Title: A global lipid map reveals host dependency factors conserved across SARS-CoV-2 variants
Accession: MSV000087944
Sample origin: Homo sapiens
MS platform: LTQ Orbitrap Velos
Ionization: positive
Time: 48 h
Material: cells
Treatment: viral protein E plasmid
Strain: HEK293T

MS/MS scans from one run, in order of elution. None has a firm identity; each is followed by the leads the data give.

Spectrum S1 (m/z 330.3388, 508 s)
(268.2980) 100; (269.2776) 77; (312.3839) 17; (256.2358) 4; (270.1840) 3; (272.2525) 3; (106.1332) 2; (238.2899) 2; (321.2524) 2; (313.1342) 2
Tentative composition C20H44NO2+. A better scan would help confirm this.

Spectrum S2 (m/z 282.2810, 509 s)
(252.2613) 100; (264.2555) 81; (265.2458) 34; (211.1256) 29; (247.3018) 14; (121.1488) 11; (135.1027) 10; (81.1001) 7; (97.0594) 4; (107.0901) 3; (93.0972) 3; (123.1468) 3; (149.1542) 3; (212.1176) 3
Composition C18H36NO+; not identified further. A better scan would help confirm this. Much of the strong signal is not assigned to this ion.

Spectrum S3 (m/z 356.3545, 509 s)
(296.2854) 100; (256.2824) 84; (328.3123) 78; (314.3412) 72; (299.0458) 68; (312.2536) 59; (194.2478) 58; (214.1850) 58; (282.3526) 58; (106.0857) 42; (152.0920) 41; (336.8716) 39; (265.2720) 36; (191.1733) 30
Tentative composition C22H46NO2+. Much of the strong signal is not assigned to this ion.

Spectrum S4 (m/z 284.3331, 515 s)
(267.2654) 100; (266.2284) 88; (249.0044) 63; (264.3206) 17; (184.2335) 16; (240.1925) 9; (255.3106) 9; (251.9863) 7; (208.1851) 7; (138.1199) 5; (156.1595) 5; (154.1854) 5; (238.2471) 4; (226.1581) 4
Tentative composition C19H42N+. A better scan would help confirm this. Much of the strong signal is not assigned to this ion.

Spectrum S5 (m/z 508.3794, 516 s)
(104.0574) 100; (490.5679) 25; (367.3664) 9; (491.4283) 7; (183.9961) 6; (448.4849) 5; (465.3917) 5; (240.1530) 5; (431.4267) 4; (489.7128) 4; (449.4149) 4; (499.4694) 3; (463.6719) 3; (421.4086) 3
Tentative composition C26H55NO6P+. Much of the strong signal is not assigned to this ion.

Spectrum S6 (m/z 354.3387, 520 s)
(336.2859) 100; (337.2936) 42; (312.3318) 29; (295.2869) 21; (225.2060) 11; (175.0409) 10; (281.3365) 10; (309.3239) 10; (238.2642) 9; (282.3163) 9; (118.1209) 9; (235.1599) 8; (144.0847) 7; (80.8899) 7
Tentative composition C22H44NO2+. Much of the strong signal is not assigned to this ion.

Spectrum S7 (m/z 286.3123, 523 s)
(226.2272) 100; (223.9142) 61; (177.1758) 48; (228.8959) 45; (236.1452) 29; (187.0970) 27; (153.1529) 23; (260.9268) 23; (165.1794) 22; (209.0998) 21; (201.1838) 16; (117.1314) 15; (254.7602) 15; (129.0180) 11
Tentative composition C18H40NO+. A better scan would help confirm this. Much of the strong signal is not assigned to this ion.

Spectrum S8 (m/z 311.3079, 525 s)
(311.3077) 100 C19H39N2O+ (precursor); (282.2807) 82 C18H36NO+ (loss of CH3N); (268.2650) 72 C17H34NO+ (loss of C2H5N); (101.1078) 5 C5H13N2+; (242.2494) 4 C15H32NO+ (loss of C4H7N)
Ion C19H39N2O+, likely [M+H]+ of C19H38N2O; structure open. Confidence 0.85.

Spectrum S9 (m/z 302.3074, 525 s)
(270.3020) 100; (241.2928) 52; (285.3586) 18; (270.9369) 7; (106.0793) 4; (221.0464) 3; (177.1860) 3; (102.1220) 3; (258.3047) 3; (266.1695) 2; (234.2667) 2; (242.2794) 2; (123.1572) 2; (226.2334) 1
Tentative composition C18H40NO2+. Much of the strong signal is not assigned to this ion.

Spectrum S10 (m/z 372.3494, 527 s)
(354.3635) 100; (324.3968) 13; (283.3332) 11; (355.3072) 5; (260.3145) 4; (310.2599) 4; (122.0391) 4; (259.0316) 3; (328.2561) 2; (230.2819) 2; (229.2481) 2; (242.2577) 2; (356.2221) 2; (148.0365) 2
Composition C22H46NO3+; not identified further. A better scan would help confirm this. Much of the strong signal is not assigned to this ion.

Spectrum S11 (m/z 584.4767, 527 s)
(133.0867) 100 C6H13O3+; (177.1133) 24 C8H17O4+; (117.0921) 7 C6H13O2+; (97.1021) 7 C7H13+; (285.2834) 5; (131.0708) 3; (111.1180) 3; (241.2539) 3; (356.6737) 3; (469.0011) 3; (499.3910) 3; (326.7693) 3; (524.2536) 3; (144.0010) 3
Tentatively CCCCCCCCCCCCCCOCCOCCOCCOCCOCCOCCOCCOCCO or a related isomer (C30H62O9, [M+NH4]+). Confidence 0.56.
Possible structures for C30H62O9 [M+NH4]+ (probability): CCCCCCCCCCCCCCOCCOCCOCCOCCOCCOCCOCCOCCO 0.56; none of these 0.44

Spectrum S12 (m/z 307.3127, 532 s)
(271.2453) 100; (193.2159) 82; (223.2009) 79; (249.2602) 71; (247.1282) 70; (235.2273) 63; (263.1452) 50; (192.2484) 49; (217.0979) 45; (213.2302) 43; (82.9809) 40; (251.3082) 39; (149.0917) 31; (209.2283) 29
Tentative composition C20H39N2+. A better scan would help confirm this. Much of the strong signal is not assigned to this ion.

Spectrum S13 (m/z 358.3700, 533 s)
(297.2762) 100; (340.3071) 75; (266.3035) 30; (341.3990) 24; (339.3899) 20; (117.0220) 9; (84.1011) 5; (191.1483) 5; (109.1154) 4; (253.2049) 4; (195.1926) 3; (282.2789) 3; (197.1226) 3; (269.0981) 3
Tentative composition C22H48NO2+. Much of the strong signal is not assigned to this ion.

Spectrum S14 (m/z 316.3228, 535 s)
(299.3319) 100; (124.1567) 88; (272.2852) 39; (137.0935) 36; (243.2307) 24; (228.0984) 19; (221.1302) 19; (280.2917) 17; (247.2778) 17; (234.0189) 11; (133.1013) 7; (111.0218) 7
Tentative composition C19H42NO2+. Much of the strong signal is not assigned to this ion.

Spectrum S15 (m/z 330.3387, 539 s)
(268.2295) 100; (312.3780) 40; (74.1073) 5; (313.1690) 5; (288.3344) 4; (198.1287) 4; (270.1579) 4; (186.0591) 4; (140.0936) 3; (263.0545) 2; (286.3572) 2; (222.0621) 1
Tentative composition C20H44NO2+. Much of the strong signal is not assigned to this ion.

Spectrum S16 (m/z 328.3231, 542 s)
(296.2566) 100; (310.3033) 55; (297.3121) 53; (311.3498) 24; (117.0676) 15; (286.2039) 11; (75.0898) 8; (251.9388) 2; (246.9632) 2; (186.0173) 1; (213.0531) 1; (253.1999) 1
Tentative composition C20H42NO2+. Much of the strong signal is not assigned to this ion.

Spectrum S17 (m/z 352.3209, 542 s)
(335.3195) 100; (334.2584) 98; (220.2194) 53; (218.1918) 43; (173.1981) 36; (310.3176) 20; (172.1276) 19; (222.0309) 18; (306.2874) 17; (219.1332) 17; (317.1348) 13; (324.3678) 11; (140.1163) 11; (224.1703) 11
Tentative composition C20H43NNaO2+. This ion alone may not settle the call. Much of the strong signal is not assigned to this ion.

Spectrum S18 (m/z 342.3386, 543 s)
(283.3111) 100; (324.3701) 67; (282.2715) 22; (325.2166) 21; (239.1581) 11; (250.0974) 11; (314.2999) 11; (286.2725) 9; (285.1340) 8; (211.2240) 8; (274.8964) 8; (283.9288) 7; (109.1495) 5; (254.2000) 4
Tentative composition C21H44NO2+. Much of the strong signal is not assigned to this ion.

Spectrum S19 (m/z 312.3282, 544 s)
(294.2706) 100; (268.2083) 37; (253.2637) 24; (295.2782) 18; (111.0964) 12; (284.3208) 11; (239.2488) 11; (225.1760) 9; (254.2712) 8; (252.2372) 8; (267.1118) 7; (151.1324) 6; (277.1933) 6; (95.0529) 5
Tentative composition C20H42NO+. A better scan would help confirm this. Much of the strong signal is not assigned to this ion.

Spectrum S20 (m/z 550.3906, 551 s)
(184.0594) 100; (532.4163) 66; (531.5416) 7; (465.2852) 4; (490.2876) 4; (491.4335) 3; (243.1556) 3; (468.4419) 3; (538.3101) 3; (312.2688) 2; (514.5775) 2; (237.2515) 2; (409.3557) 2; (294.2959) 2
Tentative composition C28H57NO7P+. A better scan would help confirm this.

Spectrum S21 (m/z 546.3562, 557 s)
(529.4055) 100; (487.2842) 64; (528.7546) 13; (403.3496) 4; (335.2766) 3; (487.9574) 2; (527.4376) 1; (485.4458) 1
Tentative composition C26H54NNaO7P+. Much of the strong signal is not assigned to this ion.

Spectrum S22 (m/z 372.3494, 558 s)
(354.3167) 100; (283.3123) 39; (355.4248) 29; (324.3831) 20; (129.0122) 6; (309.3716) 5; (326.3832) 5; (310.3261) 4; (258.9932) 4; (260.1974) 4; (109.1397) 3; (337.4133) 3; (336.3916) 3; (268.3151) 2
Tentative composition C22H46NO3+. Much of the strong signal is not assigned to this ion.

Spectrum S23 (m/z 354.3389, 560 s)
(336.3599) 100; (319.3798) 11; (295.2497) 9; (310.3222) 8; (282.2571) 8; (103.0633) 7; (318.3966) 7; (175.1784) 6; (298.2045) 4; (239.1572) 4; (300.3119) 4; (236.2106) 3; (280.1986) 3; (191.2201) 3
Tentative composition C22H44NO2+. A better scan would help confirm this. Much of the strong signal is not assigned to this ion.

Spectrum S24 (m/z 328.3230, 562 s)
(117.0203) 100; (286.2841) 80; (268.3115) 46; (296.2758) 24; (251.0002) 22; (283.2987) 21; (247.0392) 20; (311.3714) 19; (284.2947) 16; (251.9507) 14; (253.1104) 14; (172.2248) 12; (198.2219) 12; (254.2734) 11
Tentative composition C20H42NO2+.

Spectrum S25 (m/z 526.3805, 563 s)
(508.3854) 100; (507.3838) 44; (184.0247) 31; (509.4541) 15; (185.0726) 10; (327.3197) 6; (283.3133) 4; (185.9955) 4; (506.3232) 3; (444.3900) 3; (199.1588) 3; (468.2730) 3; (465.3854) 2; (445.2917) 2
Composition C26H55NO7P+; not identified further. The selected precursor is its M+2 isotope peak.

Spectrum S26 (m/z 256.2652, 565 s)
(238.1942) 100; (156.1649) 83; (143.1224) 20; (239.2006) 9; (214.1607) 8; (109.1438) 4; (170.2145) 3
Tentative composition C16H34NO+. A better scan would help confirm this. Much of the strong signal is not assigned to this ion.

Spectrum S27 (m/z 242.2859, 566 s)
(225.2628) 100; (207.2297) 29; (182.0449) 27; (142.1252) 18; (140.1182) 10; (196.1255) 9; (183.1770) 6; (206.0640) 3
Tentative composition C16H36N+.

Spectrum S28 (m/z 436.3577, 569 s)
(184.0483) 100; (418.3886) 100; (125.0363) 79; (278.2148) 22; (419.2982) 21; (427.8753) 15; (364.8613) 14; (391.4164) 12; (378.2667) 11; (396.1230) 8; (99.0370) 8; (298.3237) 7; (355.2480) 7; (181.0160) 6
Tentative composition C23H51NO4P+. A better scan would help confirm this. Much of the strong signal is not assigned to this ion.

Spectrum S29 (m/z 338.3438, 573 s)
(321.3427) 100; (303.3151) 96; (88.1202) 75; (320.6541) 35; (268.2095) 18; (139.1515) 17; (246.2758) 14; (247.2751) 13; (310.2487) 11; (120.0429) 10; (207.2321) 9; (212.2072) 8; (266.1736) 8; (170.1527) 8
Tentative composition C22H44NO+. Much of the strong signal is not assigned to this ion.
